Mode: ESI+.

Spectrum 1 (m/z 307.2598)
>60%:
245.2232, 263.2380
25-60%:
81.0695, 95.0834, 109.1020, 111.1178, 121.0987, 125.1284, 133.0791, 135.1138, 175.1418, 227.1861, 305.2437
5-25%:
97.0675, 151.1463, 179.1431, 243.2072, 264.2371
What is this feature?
The ion is C20H35O2+. A better scan would help confirm this. Some main peaks are unassigned, so the spectrum may be mixed. RT 1.3 min.

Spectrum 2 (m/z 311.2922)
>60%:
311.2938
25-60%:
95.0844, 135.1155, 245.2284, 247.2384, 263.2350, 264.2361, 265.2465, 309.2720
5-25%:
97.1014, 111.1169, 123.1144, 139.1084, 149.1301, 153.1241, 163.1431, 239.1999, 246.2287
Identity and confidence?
The ion is C20H39O2+. A better scan would help confirm this. Some main peaks are unassigned, so the spectrum may be mixed. RT 1.3 min.

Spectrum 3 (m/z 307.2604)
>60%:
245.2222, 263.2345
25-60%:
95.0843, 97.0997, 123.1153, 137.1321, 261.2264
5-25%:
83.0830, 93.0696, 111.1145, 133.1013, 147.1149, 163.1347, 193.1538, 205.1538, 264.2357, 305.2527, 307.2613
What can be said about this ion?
Ion formula probably C20H35O2+. Some main peaks are unassigned, so the spectrum may be mixed. RT 1.3 min.

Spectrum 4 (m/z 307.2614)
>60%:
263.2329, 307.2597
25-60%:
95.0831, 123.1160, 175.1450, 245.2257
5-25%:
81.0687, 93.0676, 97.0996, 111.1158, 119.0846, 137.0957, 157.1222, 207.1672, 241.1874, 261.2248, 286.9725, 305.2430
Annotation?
Ion formula probably C20H35O2+. Some main peaks are unassigned, so the spectrum may be mixed. RT 1.4 min.

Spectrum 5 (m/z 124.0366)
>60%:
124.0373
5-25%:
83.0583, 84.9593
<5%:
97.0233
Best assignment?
Reads as inorganic or metal-containing ion. A better scan would help confirm this. RT 1.4 min.

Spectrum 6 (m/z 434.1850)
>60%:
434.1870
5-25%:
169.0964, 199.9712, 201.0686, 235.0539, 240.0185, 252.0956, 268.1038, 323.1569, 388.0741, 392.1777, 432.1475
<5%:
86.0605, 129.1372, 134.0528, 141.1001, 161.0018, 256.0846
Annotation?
Low-mass fragments fit 129.1372 C7H17N2+, 86.0605 C4H8NO+. RT 1.4 min.

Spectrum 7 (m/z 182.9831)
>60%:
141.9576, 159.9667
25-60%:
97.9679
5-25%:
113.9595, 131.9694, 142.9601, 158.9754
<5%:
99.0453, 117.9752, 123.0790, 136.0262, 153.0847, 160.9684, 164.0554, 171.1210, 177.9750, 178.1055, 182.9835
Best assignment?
Reads as inorganic or metal-containing ion. RT 1.5 min.

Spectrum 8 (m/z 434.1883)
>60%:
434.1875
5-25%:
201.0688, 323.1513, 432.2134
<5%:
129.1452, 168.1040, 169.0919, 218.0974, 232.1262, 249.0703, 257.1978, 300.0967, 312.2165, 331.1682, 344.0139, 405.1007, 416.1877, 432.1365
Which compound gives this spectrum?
Not annotated. RT 1.5 min.

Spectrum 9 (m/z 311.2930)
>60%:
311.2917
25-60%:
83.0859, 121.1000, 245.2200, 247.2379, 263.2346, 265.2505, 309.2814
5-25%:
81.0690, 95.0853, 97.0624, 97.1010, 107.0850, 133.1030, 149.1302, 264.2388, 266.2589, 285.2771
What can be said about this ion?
Ion formula probably C20H39O2+. RT 1.5 min.

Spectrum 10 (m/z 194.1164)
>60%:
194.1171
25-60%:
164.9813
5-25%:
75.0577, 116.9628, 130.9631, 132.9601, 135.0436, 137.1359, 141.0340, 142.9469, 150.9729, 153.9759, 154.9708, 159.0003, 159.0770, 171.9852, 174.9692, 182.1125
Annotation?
Ion formula probably C11H16NO2+. A better scan would help confirm this. RT 1.5 min.

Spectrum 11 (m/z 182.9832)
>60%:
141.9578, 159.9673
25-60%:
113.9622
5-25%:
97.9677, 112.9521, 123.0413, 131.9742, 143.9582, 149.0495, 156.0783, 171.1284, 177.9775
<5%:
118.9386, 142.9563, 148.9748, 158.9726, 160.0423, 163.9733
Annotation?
Reads as inorganic or metal-containing ion. RT 1.5 min.

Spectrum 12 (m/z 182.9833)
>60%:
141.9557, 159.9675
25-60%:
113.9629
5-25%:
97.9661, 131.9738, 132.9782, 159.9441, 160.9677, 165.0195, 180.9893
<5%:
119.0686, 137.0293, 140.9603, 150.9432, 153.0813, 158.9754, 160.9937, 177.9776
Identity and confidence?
Reads as inorganic or metal-containing ion. RT 1.5 min.

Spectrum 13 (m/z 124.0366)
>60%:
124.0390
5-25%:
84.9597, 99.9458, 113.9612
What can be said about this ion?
Reads as inorganic or metal-containing ion. RT 1.5 min.

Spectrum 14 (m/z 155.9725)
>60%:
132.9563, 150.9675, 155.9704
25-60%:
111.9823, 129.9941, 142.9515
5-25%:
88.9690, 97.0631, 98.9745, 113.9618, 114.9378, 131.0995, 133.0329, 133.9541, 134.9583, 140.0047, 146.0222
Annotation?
Reads as inorganic or metal-containing ion. RT 1.5 min.

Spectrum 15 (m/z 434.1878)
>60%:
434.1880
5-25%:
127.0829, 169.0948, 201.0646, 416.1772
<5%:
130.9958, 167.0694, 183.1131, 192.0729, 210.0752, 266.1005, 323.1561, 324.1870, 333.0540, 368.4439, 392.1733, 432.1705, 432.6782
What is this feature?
Neutral losses: H2O to 416.1772. Candidate ion formulas, none certain: C19H29N3NaO7+, score 0.10. RT 1.5 min.

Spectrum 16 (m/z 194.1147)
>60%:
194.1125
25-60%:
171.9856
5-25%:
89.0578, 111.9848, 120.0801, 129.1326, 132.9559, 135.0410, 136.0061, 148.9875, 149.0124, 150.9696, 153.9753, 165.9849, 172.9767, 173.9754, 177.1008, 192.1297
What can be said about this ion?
Neutral losses: C3H9N to 135.0410. RT 1.5 min.

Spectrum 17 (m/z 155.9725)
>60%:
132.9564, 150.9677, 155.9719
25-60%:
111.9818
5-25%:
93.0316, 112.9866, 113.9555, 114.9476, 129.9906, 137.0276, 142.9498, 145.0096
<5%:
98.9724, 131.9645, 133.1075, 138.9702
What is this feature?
Reads as inorganic or metal-containing ion. RT 1.5 min.

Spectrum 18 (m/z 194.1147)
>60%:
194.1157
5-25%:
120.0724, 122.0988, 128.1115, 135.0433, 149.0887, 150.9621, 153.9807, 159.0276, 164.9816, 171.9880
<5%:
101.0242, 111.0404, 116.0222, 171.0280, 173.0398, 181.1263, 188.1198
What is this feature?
No annotation. RT 1.5 min.

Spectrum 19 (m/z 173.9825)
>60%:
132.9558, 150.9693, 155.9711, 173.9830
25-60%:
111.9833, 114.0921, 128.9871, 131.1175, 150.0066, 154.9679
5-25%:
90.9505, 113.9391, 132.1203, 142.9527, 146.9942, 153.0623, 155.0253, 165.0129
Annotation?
Reads as inorganic or metal-containing ion. A better scan would help confirm this. RT 1.5 min.

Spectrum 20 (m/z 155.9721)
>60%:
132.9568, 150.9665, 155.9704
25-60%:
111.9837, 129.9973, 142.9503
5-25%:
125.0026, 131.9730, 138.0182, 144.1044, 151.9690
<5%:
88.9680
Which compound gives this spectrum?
Reads as inorganic or metal-containing ion. RT 1.6 min.

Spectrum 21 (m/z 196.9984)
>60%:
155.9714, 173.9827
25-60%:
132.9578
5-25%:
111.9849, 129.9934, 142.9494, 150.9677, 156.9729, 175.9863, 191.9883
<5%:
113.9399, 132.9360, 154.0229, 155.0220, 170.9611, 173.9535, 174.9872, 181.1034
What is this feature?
Reads as inorganic or metal-containing ion. RT 1.6 min.

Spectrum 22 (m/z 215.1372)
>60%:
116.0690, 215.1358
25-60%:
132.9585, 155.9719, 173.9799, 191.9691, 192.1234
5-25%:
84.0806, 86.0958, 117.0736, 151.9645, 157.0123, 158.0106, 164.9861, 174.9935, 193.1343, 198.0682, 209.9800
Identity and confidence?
Neutral losses: C5H7NO3 to 86.0958. Low-mass fragments fit 116.0690 C5H10NO2+, 86.0958 C5H12N+, 84.0806 C5H10N+. RT 1.6 min.

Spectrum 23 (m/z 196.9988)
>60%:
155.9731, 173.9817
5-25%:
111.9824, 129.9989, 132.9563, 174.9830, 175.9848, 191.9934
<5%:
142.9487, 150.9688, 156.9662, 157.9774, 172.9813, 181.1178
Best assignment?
Reads as inorganic or metal-containing ion. RT 1.6 min.

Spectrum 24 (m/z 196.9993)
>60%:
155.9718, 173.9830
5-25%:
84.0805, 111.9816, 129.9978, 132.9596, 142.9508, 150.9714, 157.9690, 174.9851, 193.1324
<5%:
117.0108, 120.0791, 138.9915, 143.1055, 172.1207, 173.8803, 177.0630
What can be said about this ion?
Reads as inorganic or metal-containing ion. RT 1.6 min.

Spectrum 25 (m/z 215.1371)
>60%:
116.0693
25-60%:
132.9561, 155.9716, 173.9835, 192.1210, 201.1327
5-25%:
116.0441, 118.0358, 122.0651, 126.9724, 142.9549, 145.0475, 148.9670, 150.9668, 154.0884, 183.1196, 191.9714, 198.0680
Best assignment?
The ion is C10H19N2O3+. A better scan would help confirm this. Some main peaks are unassigned, so the spectrum may be mixed. RT 1.6 min.

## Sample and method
Sample origin: Mus musculus
Acquired on: maXis
Method: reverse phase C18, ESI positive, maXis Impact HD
Treatment: normal chow diet
Material: feces
Extract: ethanol-water (9:1)
Antibiotics: none
Health: NASH,lean, adenomas
Time: 11 months
Genotype: wild type
Strain: C57Bl/6
Project: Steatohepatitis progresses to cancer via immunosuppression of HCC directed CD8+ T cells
